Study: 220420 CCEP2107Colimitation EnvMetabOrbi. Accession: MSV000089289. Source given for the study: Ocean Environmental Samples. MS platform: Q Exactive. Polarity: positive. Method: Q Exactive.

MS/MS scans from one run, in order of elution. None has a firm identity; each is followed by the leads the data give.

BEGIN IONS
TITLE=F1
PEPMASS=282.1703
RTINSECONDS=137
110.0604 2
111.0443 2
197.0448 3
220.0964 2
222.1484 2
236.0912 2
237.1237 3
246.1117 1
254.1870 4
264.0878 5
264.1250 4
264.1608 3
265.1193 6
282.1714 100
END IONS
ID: Ion C15H24NO4+, likely [M+H]+ of C15H23NO4; structure open.

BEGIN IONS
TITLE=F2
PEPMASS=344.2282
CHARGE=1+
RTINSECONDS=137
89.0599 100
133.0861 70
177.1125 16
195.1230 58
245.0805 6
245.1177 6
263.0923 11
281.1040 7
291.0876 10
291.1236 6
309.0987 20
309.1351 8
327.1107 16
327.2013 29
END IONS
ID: Tentatively heptaethylene glycol, OCCOCCOCCOCCOCCOCCOCCO (C14H30O8, [M+NH4]+). Estimated probability 0.52.
Peak formulas, by exact mass: 327.2013 C14H31O8+ loss of NH3; 195.1230 C8H19O5+; 177.1125 C8H17O4+; 133.0861 C6H13O3+; 89.0599 C4H9O2+
Candidates for C14H30O8 [M+NH4]+, with the chance of each: heptaethylene glycol, OCCOCCOCCOCCOCCOCCOCCO: 52%; none of these: 48%

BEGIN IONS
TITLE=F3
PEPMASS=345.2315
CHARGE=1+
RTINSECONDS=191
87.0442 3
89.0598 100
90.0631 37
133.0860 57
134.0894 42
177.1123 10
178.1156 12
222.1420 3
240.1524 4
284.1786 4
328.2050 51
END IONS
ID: Likely heptaethylene glycol, OCCOCCOCCOCCOCCOCCOCCO (C14H30O8, [M+NH4]+). Likely class: Organooxygen compounds. The selected precursor is its M+1 isotope peak. Estimated probability 0.89.

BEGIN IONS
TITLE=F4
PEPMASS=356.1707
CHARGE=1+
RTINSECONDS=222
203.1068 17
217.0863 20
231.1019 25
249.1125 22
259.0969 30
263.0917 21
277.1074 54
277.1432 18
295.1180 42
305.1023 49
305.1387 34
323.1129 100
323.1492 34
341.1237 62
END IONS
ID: Best ion formula, uncertain: C17H26NO7+. Estimated probability 0.64.
Peak formulas, by exact mass: 295.1180 C15H19O6+ loss of C2H7NO; 277.1432 C16H21O4+ loss of CH5NO3; 277.1074 C15H17O5+ loss of C2H9NO2; 263.0917 C14H15O5+ loss of C3H11NO2; 259.0969 C15H15O4+ loss of C2H11NO3; 249.1125 C14H17O4+; 231.1019 C14H15O3+; 203.1068 C13H15O2+

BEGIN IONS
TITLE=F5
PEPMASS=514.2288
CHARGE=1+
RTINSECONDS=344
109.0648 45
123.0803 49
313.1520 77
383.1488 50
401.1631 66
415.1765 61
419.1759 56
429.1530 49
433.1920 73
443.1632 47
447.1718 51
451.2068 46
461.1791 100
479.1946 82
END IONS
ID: Composition C24H36NO11+; not identified further. Estimated probability 0.99.
Peak formulas, by exact mass: 415.1765 C23H27O7+ loss of CH9NO4; 383.1488 C22H23O6+; 313.1520 C15H23NO6+•; 123.0803 C8H11O+; 109.0648 C7H9O+

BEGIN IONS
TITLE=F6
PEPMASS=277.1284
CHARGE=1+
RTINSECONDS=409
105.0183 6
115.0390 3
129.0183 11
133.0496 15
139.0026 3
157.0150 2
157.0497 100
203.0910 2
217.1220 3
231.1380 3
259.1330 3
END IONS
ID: Tentatively Triethyl citrate, CCOC(=O)CC(O)(CC(=O)OCC)C(=O)OCC (C12H20O7, [M+H]+). Estimated probability 0.63.
Peak formulas, by exact mass: 157.0497 C7H9O4+; 133.0496 C5H9O4+; 129.0183 C5H5O4+; 105.0183 C3H5O4+
Candidates for C12H20O7 [M+H]+, with the chance of each: Triethyl citrate, CCOC(=O)CC(O)(CC(=O)OCC)C(=O)OCC: 63%; none of these: 37%

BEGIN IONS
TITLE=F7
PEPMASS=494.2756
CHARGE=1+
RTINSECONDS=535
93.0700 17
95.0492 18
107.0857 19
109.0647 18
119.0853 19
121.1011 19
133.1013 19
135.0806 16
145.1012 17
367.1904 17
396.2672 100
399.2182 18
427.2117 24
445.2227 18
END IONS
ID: Ranked ion formulas (unconfirmed): C26H40NO8+ 0.58. Assuming C26H40NO8+: assigned ions: 445.2227 C25H33O7+, 427.2117 C25H31O6+, 399.2182 C24H31O5+, 367.1904 C23H27O4+, 145.1012 C11H13+, 135.0806 C9H11O+, 133.1013 C10H13+, 121.1011 C9H13+, 119.0853 C9H11+, 109.0647 C7H9O+, 107.0857 C8H11+, 95.0492 C6H7O+, 93.0700 C7H9+.

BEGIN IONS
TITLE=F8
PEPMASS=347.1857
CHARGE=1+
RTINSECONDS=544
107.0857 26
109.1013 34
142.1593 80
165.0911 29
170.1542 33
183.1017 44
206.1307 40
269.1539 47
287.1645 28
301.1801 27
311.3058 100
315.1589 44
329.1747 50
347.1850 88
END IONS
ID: Ion C20H27O5+, likely [M+H]+ of C20H26O5; structure open. Estimated probability 0.73.
Peak formulas, by exact mass: 347.1850 precursor; 329.1747 C20H25O4+ loss of H2O; 315.1589 C19H23O4+ loss of CH4O; 301.1801 C19H25O3+ loss of CH2O2; 287.1645 C18H23O3+ loss of C2H4O2; 269.1539 C18H21O2+ loss of C2H6O3; 206.1307 C13H18O2+•; 183.1017 C10H15O3+; 165.0911 C10H13O2+; 109.1013 C8H13+; 107.0857 C8H11+

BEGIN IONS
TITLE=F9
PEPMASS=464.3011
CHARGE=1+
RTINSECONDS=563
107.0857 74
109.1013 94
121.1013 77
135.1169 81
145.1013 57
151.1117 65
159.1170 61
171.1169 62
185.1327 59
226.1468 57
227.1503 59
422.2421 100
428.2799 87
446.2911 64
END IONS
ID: Composition C26H42NO6+; not identified further. Estimated probability 1.00.
Peak formulas, by exact mass: 446.2911 C26H40NO5+ loss of H2O; 428.2799 C26H38NO4+ loss of 2 H2O; 185.1327 C14H17+; 171.1169 C13H15+; 159.1170 C12H15+; 151.1117 C10H15O+; 145.1013 C11H13+; 135.1169 C10H15+; 121.1013 C9H13+; 109.1013 C8H13+; 107.0857 C8H11+

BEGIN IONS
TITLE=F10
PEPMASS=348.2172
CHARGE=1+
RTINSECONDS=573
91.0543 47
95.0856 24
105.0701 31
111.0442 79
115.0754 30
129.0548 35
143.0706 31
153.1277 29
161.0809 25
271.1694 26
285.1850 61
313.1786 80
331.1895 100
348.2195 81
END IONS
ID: Fragments with one fitting formula: 161.0809 C7H13O4+, 153.1277 C10H17O+, 143.0706 C7H11O3+, 129.0548 C6H9O3+, 115.0754 C6H11O2+, 111.0442 C6H7O2+, 105.0701 C8H9+, 95.0856 C7H11+, 91.0543 C7H7+. Commonly read as 91.0543 (benzyl or tropylium), though other structures fit.

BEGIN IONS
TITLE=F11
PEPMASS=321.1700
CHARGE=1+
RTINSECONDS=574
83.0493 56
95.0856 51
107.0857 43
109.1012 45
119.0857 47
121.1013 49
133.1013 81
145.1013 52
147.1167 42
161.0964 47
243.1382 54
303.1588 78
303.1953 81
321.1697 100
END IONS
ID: Composition C18H25O5+; not identified further. Estimated probability 1.00.
Peak formulas, by exact mass: 321.1697 precursor; 303.1588 C18H23O4+ loss of H2O; 243.1382 C16H19O2+ loss of C2H6O3; 161.0964 C11H13O+; 147.1167 C11H15+; 145.1013 C11H13+; 133.1013 C10H13+; 121.1013 C9H13+; 119.0857 C9H11+; 109.1012 C8H13+; 107.0857 C8H11+; 95.0856 C7H11+; 83.0493 C5H7O+

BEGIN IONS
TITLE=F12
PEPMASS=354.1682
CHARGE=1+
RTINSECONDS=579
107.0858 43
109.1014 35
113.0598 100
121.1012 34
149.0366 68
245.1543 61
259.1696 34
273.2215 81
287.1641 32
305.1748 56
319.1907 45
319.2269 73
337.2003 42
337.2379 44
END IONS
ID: Fragments with one fitting formula: 121.1012 C9H13+, 113.0598 C6H9O2+, 109.1014 C8H13+, 107.0858 C8H11+.

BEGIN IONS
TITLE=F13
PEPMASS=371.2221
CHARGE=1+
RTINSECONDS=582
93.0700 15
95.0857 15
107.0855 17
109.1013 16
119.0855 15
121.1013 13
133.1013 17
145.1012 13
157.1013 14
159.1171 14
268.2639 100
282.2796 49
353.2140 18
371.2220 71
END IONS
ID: Best ion formula, uncertain: C23H31O4+. Estimated probability 0.57.
Peak formulas, by exact mass: 371.2220 precursor; 159.1171 C12H15+; 157.1013 C12H13+; 145.1012 C11H13+; 133.1013 C10H13+; 121.1013 C9H13+; 119.0855 C9H11+; 109.1013 C8H13+; 107.0855 C8H11+; 95.0857 C7H11+; 93.0700 C7H9+

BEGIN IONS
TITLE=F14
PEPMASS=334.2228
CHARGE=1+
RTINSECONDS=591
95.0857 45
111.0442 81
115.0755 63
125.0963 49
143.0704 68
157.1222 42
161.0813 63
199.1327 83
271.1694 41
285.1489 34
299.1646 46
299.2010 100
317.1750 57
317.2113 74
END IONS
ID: Ion C16H32NO6+, likely [M+NH4]+ of C16H28O6; structure open. Likely class: Fatty Acyls. This scan alone may not settle the call. Estimated probability 0.93.
Peak formulas, by exact mass: 199.1327 C11H19O3+; 161.0813 C7H13O4+; 157.1222 C9H17O2+; 143.0704 C7H11O3+; 125.0963 C8H13O+; 115.0755 C6H11O2+; 111.0442 C6H7O2+; 95.0857 C7H11+

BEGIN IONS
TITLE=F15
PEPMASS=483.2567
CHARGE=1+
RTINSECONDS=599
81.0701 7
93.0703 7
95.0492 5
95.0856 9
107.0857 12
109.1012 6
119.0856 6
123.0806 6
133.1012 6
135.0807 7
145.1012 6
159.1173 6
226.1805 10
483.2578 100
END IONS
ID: Ion C23H40NaO9+, likely [M+Na]+ of C23H40O9; structure open. Another ion of the same compound would help confirm this. Estimated probability 0.71.
Peak formulas, by exact mass: 483.2578 precursor; 159.1173 C12H15+; 145.1012 C11H13+; 135.0807 C9H11O+; 133.1012 C10H13+; 123.0806 C8H11O+; 119.0856 C9H11+; 109.1012 C8H13+; 107.0857 C8H11+; 95.0856 C7H11+; 95.0492 C6H7O+; 93.0703 C7H9+; 81.0701 C6H9+

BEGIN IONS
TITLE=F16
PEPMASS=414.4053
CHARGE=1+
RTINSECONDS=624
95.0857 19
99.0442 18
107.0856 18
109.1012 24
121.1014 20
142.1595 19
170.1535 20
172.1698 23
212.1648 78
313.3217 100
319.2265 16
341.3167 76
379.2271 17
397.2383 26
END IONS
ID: Fragments with one fitting formula: 172.1698 C10H22NO+, 142.1595 C9H20N+, 121.1014 C9H13+, 109.1012 C8H13+, 107.0856 C8H11+, 99.0442 C5H7O2+, 95.0857 C7H11+. Ranked ion formulas (unconfirmed): C24H52N3O2+ 0.15.

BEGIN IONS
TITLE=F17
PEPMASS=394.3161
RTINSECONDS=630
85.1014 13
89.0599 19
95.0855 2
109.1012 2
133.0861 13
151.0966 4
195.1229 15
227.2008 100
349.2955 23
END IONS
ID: Ion C20H44NO6+, likely [M+NH4]+ of C20H40O6; structure open. Much of the strong signal is not assigned to this ion.

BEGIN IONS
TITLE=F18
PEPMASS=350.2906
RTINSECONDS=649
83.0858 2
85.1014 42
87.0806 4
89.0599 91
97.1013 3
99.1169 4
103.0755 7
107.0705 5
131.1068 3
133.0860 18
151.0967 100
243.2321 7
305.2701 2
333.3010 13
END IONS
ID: Best ion formula, uncertain: C18H40NO5+. Estimated probability 0.66.
Peak formulas, by exact mass: 243.2321 C15H31O2+; 151.0967 C6H15O4+; 107.0705 C4H11O3+; 103.0755 C5H11O2+; 99.1169 C7H15+; 85.1014 C6H13+

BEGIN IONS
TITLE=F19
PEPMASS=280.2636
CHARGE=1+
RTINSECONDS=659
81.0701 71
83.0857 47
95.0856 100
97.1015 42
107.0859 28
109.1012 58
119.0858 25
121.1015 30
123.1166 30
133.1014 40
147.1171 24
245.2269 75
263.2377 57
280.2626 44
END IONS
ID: Likely the lipid FA 18:2 amide (C18H33NO, [M+H]+). Estimated probability 0.79.
Peak formulas, by exact mass: 280.2626 precursor; 263.2377 C18H31O+ loss of NH3; 245.2269 C18H29+ loss of H2O + NH3; 147.1171 C11H15+; 133.1014 C10H13+; 123.1166 C9H15+; 121.1015 C9H13+; 119.0858 C9H11+; 109.1012 C8H13+; 107.0859 C8H11+; 97.1015 C7H13+; 95.0856 C7H11+; 83.0857 C6H11+; 81.0701 C6H9+
